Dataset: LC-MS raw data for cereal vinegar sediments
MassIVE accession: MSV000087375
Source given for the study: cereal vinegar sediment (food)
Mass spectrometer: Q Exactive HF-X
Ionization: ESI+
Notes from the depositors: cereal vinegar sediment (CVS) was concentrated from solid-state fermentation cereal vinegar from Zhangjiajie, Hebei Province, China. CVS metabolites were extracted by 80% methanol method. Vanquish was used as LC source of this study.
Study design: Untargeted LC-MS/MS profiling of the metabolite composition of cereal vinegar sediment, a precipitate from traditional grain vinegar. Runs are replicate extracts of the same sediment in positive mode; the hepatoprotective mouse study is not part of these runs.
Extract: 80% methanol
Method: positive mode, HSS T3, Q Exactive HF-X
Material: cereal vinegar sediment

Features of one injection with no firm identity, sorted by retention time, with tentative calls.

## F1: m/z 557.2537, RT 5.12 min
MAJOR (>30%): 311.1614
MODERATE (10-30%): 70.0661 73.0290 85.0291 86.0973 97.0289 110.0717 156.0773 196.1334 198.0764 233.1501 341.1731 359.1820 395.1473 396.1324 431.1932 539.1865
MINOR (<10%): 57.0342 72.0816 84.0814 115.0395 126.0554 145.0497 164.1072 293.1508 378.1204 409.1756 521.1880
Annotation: Neutral losses: C12H20O10 to 233.1501. By mass alone: 156.0773 C6H10N3O2+, 126.0554 C6H8NO2+, 115.0395 C5H7O3+, 110.0717 C5H8N3+, 97.0289 C5H5O2+, 86.0973 C5H12N+, 85.0291 C4H5O2+, 84.0814 C5H10N+, 73.0290 C3H5O2+, 72.0816 C4H10N+, 57.0342 C3H5O+. Often a marker: 110.0717 (histidine immonium), 86.0973 (leucine or isoleucine immonium); isomers are possible. No formula scored well. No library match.

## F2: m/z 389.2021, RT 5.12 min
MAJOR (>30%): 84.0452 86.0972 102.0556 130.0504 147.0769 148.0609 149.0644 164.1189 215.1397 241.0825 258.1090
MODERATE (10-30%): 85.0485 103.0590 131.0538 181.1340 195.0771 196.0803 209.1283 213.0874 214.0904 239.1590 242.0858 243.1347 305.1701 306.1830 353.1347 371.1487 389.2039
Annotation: Tentative composition C16H29N4O7+. A better scan would help confirm this. Estimated probability 0.66.
Peaks:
  84.0452: C4H6NO+
  86.0972: C5H12N+
  102.0556: C4H8NO2+
  130.0504: C5H8NO3+
  147.0769: C5H11N2O3+
  148.0609: C5H10NO4+
  164.1189: C9H14N3+
  181.1340: C10H17N2O+
  195.0771: C9H11N2O3+
  213.0874: C9H13N2O4+
  215.1397: C10H19N2O3+
  241.0825: C10H13N2O5+
  243.1347: C11H19N2O4+
  258.1090: C10H16N3O5+
  389.2039: precursor
Candidates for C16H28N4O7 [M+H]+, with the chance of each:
  Ile-Glu-Gln, CCC(C)C(N)C(=O)NC(CCC(=O)O)C(=O)NC(CCC(N)=O)C(=O)O (0.09)
  Leu-Glu-Gln, CC(C)CC(N)C(=O)NC(CCC(=O)O)C(=O)NC(CCC(N)=O)C(=O)O (0.06)
  Glu-Gln-Leu, CC(C)CC(NC(=O)C(CCC(N)=O)NC(=O)C(N)CCC(=O)O)C(=O)O (0.04)
  Ile-Gln-Glu, CCC(C)C(N)C(=O)NC(CCC(N)=O)C(=O)NC(CCC(=O)O)C(=O)O (0.03)
  something else (0.78)

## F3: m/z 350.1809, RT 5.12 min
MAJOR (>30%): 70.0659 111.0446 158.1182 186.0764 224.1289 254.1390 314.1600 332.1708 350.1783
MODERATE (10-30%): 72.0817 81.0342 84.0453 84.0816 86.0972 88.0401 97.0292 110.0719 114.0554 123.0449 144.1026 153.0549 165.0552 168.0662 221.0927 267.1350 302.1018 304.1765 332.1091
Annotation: Neutral losses: CH2O2 to 304.1765. By mass alone: 168.0662 C8H10NO3+, 158.1182 C8H16NO2+, 144.1026 C7H14NO2+, 123.0449 C7H7O2+, 114.0554 C5H8NO2+, 111.0446 C6H7O2+, 110.0719 C5H8N3+, 97.0292 C5H5O2+, 88.0401 C3H6NO2+, 86.0972 C5H12N+, 84.0816 C5H10N+, 84.0453 C4H6NO+, 81.0342 C5H5O+, 72.0817 C4H10N+, 70.0659 C4H8N+. Often a marker: 110.0719 (histidine immonium), 86.0972 (leucine or isoleucine immonium), 84.0816 (lysine or pipecolate immonium); isomers are possible. No formula scored well. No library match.

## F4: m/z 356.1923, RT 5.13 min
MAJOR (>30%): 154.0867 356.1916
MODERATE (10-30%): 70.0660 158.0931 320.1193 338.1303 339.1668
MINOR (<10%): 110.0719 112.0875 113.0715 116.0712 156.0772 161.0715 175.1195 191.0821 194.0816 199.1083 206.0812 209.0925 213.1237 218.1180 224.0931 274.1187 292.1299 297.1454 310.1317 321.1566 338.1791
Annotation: Neutral losses: NH3 to 339.1668, H2O + NH3 to 321.1566. By mass alone: 158.0931 C6H12N3O2+, 156.0772 C6H10N3O2+, 154.0867 C8H12NO2+, 116.0712 C5H10NO2+, 113.0715 C5H9N2O+, 112.0875 C5H10N3+, 110.0719 C5H8N3+, 70.0660 C4H8N+. Often a marker: 70.0660 (proline immonium); isomers are possible. No formula scored well. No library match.

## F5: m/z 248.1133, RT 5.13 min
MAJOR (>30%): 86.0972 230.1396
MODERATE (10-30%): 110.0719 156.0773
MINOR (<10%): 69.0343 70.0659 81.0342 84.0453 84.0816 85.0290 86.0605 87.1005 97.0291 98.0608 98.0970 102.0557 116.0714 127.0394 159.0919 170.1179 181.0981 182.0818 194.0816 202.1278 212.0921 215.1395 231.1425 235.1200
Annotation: The ion is C10H18NO6+. Another ion of the same compound would help confirm this.

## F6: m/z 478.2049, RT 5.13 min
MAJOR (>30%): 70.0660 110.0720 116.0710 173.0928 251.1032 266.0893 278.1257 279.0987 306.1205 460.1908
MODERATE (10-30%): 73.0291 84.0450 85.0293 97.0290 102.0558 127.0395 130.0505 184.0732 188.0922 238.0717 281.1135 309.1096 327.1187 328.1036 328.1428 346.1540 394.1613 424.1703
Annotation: By mass alone: 173.0928 C7H13N2O3+, 130.0505 C5H8NO3+, 127.0395 C6H7O3+, 116.0710 C5H10NO2+, 110.0720 C5H8N3+, 102.0558 C4H8NO2+, 97.0290 C5H5O2+, 85.0293 C4H5O2+, 84.0450 C4H6NO+, 73.0291 C3H5O2+, 70.0660 C4H8N+. Often a marker: 110.0720 (histidine immonium), 84.0450 (glutamate or glutamine fragment), 70.0660 (proline immonium); isomers are possible. No formula scored well. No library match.

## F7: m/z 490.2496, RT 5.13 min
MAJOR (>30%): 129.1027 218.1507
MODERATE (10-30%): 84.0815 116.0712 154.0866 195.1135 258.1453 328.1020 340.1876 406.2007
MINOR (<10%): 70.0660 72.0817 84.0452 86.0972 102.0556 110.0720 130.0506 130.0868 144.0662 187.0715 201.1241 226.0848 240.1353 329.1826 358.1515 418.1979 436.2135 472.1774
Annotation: By mass alone: 154.0866 C8H12NO2+, 144.0662 C6H10NO3+, 130.0868 C6H12NO2+, 129.1027 C6H13N2O+, 116.0712 C5H10NO2+, 102.0556 C4H8NO2+, 84.0815 C5H10N+, 84.0452 C4H6NO+, 70.0660 C4H8N+. Often a marker: 84.0815 (lysine or pipecolate immonium); isomers are possible. No formula scored well. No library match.

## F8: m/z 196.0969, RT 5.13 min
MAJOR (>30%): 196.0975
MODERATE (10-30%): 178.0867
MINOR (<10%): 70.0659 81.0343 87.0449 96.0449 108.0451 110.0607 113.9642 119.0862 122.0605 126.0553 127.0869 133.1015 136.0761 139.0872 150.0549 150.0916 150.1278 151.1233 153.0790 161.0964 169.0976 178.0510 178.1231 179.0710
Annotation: Likely formula C10H13NO3 ([M+H]+, ion C10H14NO3+). Estimated probability 0.74.
Peaks:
  70.0659: C4H8N+
  81.0343: C5H5O+
  87.0449: C4H7O2+
  96.0449: C5H6NO+
  108.0451: C6H6NO+
  110.0607: C6H8NO+
  119.0862: C9H11+
  122.0605: C7H8NO+
  126.0553: C6H8NO2+
  136.0761: C8H10NO+
  150.0549: C8H8NO2+
  150.0916: C9H12NO+
  153.0790: C8H11NO2+•
  178.0867: C10H12NO2+
  179.0710: C10H11O3+
  196.0975: precursor

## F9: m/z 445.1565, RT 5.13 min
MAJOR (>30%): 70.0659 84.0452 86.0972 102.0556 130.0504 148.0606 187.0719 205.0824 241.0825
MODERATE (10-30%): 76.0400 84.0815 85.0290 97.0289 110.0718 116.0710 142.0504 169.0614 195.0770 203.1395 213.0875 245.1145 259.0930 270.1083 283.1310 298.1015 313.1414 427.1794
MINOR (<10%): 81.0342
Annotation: Ranked ion formulas (unconfirmed): C17H25N4O10+ (93% of fragment height). If right, neutral C17H24N4O10, [M+H]+. If C17H25N4O10+: main product ions: 313.1414 C14H21N2O6+, 283.1310 C13H19N2O5+, 259.0930 C10H15N2O6+, 245.1145 C10H17N2O5+, 241.0825 C10H13N2O5+, 213.0875 C9H13N2O4+, 205.0824 C7H13N2O5+, 203.1395 C9H19N2O3+, 195.0770 C9H11N2O3+, 187.0719 C7H11N2O4+, 169.0614 C7H9N2O3+, 148.0606 C5H10NO4+, 142.0504 C6H8NO3+, 130.0504 C5H8NO3+, 116.0710 C5H10NO2+, 110.0718 C5H8N3+, 102.0556 C4H8NO2+, 97.0289 C5H5O2+, 86.0972 C5H12N+, 85.0290 C4H5O2+, 84.0815 C5H10N+, 84.0452 C4H6NO+, 81.0342 C5H5O+, 76.0400 C2H6NO2+, 70.0659 C4H8N+. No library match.

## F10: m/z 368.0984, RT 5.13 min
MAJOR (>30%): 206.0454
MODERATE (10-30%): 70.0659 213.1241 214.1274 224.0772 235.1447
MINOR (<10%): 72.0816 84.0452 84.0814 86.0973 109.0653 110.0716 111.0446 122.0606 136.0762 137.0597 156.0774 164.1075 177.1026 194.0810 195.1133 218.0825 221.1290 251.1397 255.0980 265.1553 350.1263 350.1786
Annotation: By mass alone: 164.1075 C10H14NO+, 156.0774 C6H10N3O2+, 136.0762 C8H10NO+, 122.0606 C7H8NO+, 111.0446 C6H7O2+, 110.0716 C5H8N3+, 84.0814 C5H10N+, 70.0659 C4H8N+. No formula scored well. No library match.

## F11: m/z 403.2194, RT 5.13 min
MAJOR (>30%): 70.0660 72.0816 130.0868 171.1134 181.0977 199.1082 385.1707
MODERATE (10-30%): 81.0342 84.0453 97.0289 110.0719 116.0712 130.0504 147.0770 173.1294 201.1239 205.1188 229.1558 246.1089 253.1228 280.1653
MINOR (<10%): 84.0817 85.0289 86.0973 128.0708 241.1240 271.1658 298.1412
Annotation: By mass alone: 173.1294 C8H17N2O2+, 171.1134 C8H15N2O2+, 147.0770 C5H11N2O3+, 130.0868 C6H12NO2+, 130.0504 C5H8NO3+, 128.0708 C6H10NO2+, 116.0712 C5H10NO2+, 110.0719 C5H8N3+, 97.0289 C5H5O2+, 86.0973 C5H12N+, 85.0289 C4H5O2+, 84.0817 C5H10N+, 84.0453 C4H6NO+, 81.0342 C5H5O+, 72.0816 C4H10N+, 70.0660 C4H8N+. Often a marker: 70.0660 (proline immonium); isomers are possible. No formula scored well. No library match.

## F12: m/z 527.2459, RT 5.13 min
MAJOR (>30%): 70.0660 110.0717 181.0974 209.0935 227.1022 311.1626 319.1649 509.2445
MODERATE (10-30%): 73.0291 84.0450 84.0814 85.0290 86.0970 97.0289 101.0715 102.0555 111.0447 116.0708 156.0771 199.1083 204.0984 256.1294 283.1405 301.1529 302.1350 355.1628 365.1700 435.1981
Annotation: By mass alone: 156.0771 C6H10N3O2+, 116.0708 C5H10NO2+, 111.0447 C6H7O2+, 110.0717 C5H8N3+, 102.0555 C4H8NO2+, 101.0715 C4H9N2O+, 97.0289 C5H5O2+, 86.0970 C5H12N+, 85.0290 C4H5O2+, 84.0814 C5H10N+, 84.0450 C4H6NO+, 73.0291 C3H5O2+, 70.0660 C4H8N+. Often a marker: 110.0717 (histidine immonium), 86.0970 (leucine or isoleucine immonium), 84.0814 (lysine or pipecolate immonium); isomers are possible. No formula scored well. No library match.

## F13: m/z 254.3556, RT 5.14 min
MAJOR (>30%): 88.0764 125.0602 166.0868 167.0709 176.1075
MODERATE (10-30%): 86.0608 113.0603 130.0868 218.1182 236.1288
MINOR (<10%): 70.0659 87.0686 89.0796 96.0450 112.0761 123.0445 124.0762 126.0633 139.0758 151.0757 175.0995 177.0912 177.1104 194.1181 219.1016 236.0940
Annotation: No formula scored well. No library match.

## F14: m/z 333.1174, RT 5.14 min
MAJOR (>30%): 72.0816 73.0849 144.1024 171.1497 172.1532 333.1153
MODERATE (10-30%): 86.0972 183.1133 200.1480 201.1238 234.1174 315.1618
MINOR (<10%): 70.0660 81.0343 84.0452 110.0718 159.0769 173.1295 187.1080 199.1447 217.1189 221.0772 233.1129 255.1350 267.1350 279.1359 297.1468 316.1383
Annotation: By mass alone: 144.1024 C7H14NO2+, 110.0718 C5H8N3+, 86.0972 C5H12N+, 84.0452 C4H6NO+, 72.0816 C4H10N+, 70.0660 C4H8N+. Often a marker: 86.0972 (leucine or isoleucine immonium); isomers are possible. No formula scored well. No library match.

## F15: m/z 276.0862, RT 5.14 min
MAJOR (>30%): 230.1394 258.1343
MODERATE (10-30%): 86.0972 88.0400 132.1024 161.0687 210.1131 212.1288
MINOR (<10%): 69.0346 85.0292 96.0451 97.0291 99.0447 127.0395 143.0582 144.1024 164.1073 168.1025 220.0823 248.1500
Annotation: By mass alone: 132.1024 C6H14NO2+, 127.0395 C6H7O3+, 97.0291 C5H5O2+, 88.0400 C3H6NO2+, 86.0972 C5H12N+. Often a marker: 86.0972 (leucine or isoleucine immonium); isomers are possible. No formula scored well. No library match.

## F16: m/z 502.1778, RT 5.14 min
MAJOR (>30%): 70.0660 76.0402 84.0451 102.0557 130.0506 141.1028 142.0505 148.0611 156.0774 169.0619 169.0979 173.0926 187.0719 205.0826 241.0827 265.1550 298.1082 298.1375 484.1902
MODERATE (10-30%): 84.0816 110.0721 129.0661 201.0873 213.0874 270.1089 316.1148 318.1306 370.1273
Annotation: By mass alone: 173.0926 C7H13N2O3+, 169.0979 C8H13N2O2+, 169.0619 C7H9N2O3+, 156.0774 C6H10N3O2+, 148.0611 C5H10NO4+, 142.0505 C6H8NO3+, 141.1028 C7H13N2O+, 130.0506 C5H8NO3+, 129.0661 C5H9N2O2+, 110.0721 C5H8N3+, 102.0557 C4H8NO2+, 84.0816 C5H10N+, 84.0451 C4H6NO+, 76.0402 C2H6NO2+, 70.0660 C4H8N+. Often a marker: 110.0721 (histidine immonium), 84.0816 (lysine or pipecolate immonium), 84.0451 (glutamate or glutamine fragment); isomers are possible. Ranked ion formulas (unconfirmed): C19H28N5O11+ (95% of fragment height). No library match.

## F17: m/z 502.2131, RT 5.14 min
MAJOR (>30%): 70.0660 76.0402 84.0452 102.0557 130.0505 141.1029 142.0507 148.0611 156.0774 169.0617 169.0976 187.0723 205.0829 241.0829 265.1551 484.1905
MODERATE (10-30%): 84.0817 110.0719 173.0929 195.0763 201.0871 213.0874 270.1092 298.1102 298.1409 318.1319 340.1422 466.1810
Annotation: By mass alone: 173.0929 C7H13N2O3+, 169.0976 C8H13N2O2+, 169.0617 C7H9N2O3+, 156.0774 C6H10N3O2+, 148.0611 C5H10NO4+, 142.0507 C6H8NO3+, 141.1029 C7H13N2O+, 130.0505 C5H8NO3+, 110.0719 C5H8N3+, 102.0557 C4H8NO2+, 84.0817 C5H10N+, 84.0452 C4H6NO+, 76.0402 C2H6NO2+. Often a marker: 110.0719 (histidine immonium), 84.0817 (lysine or pipecolate immonium), 84.0452 (glutamate or glutamine fragment); isomers are possible. No formula scored well. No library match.

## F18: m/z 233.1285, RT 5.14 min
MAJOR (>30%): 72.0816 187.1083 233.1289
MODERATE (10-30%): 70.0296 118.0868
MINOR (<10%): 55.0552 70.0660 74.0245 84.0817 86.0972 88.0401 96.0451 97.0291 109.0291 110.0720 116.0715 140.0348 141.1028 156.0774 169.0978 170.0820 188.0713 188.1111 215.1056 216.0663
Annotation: Tentative composition C13H17N2O2+. Another ion of the same compound would help confirm this. Estimated probability 0.75.
Peaks:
  70.0296: C3H4NO+
  72.0816: C4H10N+
  74.0245: C2H4NO2+
  86.0972: C5H12N+
  88.0401: C3H6NO2+
  96.0451: C5H6NO+
  109.0291: C6H5O2+
  118.0868: C5H12NO2+
  141.1028: C7H13N2O+
  188.0713: C11H10NO2+
  233.1289: precursor

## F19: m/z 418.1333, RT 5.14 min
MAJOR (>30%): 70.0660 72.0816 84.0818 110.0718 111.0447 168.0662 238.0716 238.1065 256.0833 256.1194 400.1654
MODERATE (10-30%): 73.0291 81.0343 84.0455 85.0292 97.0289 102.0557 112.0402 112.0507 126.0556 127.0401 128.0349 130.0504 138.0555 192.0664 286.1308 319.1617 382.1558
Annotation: Neutral losses: C6H12O6 to 238.0716. By mass alone: 168.0662 C8H10NO3+, 138.0555 C7H8NO2+, 130.0504 C5H8NO3+, 128.0349 C5H6NO3+, 127.0401 C6H7O3+, 126.0556 C6H8NO2+, 112.0402 C5H6NO2+, 111.0447 C6H7O2+, 110.0718 C5H8N3+, 102.0557 C4H8NO2+, 97.0289 C5H5O2+, 85.0292 C4H5O2+, 81.0343 C5H5O+, 73.0291 C3H5O2+, 72.0816 C4H10N+, 70.0660 C4H8N+. Often a marker: 110.0718 (histidine immonium), 70.0660 (proline immonium); isomers are possible. No formula scored well. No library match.
